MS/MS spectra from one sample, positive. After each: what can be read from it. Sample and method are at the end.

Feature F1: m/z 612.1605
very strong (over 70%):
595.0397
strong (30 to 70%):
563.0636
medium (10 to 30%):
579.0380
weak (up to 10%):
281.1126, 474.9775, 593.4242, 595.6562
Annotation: Reads as siloxane background ion. This scan alone may not settle the call. Estimated probability 0.93. Retention time: 14.3 min.

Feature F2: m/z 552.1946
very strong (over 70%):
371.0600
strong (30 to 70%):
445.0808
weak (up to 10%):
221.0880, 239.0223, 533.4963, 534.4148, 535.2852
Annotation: Reads as siloxane background ion. This scan alone may not settle the call. Estimated probability 0.93. Retention time: 14.2 min.

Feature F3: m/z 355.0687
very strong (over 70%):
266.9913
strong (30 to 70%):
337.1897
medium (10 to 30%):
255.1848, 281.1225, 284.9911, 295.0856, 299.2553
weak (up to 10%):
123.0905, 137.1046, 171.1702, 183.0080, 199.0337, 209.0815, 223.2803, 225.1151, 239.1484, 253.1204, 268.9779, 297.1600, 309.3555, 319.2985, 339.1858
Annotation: Reads as siloxane background ion. This scan alone may not settle the call. Estimated probability 0.93. Retention time: 14.2 min.

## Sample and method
Species: Homo sapiens
MS platform: LTQ Velos ETD
Clinical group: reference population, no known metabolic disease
Material: blood plasma
Method: LC-MS/MS lipidomics positive mode
Project: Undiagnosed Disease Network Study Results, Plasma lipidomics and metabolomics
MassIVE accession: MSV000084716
